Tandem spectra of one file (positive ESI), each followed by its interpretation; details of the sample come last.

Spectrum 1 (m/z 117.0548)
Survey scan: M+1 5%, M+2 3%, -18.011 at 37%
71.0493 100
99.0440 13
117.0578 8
Likely formula C5H8O3 ([M+H]+, ion C5H9O3+). Retention time: 4.6 min. CE 30.
Annotated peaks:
71.0493 C4H7O+
99.0440 C5H7O2+
Ranked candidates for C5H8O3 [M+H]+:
4-hydroxy-5-methyloxolan-3-one, CC1OCC(=O)C1O 14%
4-methyloxetane-2-carboxylic acid, CC1CC(C(=O)O)O1 8%
2-hydroxy-5-methyloxolan-3-one, CC1CC(=O)C(O)O1 5%
other 73%

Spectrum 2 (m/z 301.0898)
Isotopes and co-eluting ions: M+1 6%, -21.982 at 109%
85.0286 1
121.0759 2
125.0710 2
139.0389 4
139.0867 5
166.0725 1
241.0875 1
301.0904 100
Composition C11H18NaO8+; not identified further. Another ion of the same compound would help confirm this. Retention time: 4.6 min. CE 30.

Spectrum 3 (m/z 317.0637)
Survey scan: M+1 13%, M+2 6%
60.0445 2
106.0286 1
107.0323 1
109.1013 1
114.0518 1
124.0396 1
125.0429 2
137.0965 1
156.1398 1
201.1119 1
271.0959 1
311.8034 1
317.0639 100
Composition C11H18KO8+; not identified further. Another ion of the same compound would help confirm this. Retention time: 4.6 min. CE 30.

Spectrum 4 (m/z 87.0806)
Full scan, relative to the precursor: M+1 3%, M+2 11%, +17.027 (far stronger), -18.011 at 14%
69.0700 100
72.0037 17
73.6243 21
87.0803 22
Likely formula C5H10O ([M+H]+, ion C5H11O+). Retention time: 4.6 min. CE 30.
Annotated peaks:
69.0700 C5H9+
87.0803 C5H11O+ precursor
Ranked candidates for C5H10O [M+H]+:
Cyclopentanol, OC1CCCC1 15%
Methyl isopropyl ketone, CC(=O)C(C)C 9%
Isovaleraldehyde, CC(C)CC=O 4%
2-methyl-3-buten-2-ol, C=CC(C)(C)O 4%
Tetrahydropyran, C1CCOCC1 3%
other 65%

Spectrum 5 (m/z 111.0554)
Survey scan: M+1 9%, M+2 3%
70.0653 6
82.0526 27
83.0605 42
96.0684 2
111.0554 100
Likely Imidazole-4-acetaldehyde, O=CCc1c[nH]cn1 (C5H6N2O, [M+H]+). Retention time: 4.6 min. CE 30.
Annotated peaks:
83.0605 C4H7N2+
111.0554 C5H7N2O+ precursor
Ranked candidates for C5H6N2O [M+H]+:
Imidazole-4-acetaldehyde, O=CCc1c[nH]cn1 73%
other 27%

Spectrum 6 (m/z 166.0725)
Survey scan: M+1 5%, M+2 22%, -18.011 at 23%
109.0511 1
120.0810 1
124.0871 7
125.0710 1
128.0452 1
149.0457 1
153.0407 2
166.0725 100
Tentative composition C6H8N5O+. Retention time: 4.6 min. CE 30.

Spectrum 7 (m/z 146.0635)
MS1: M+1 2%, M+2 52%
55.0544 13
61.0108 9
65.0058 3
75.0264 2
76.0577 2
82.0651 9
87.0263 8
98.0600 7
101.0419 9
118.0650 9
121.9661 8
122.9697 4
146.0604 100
Losses from the precursor: CH3NO to 101.0419, CH4S to 98.0600. Formula candidates: C6H12NOS+ 0.85. Assuming C6H12NOS+: assigned ions: 101.0419 C5H9S+, 98.0600 C5H8NO+, 87.0263 C4H7S+, 82.0651 C5H8N+, 75.0264 C3H7S+, 65.0058 CH5OS+, 61.0108 C2H5S+, 55.0544 C4H7+. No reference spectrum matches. Retention time: 4.7 min. CE 30.

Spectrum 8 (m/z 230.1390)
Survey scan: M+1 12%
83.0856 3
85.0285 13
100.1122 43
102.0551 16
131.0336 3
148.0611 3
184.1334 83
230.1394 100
Tentatively 2-(cyclohexylamino)pentanedioic acid, O=C(O)CCC(NC1CCCCC1)C(=O)O (C11H19NO4, [M+H]+). Retention time: 4.6 min. CE 30.
Annotated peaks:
85.0285 C4H5O2+
100.1122 C6H14N+
102.0551 C4H8NO2+
184.1334 C10H18NO2+
230.1394 C11H20NO4+ precursor
Ranked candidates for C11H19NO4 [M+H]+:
2-(cyclohexylamino)pentanedioic acid, O=C(O)CCC(NC1CCCCC1)C(=O)O 61%
other 39%

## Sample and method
Species: Arabidopsis thaliana
Instrument: Thermo Q Exactive HF hybrid Orbitrap
Method: HILIC amide, positive mode
Material: plant tissue
Title: Arabidopsis Nit1 knockout metabolomics
Repository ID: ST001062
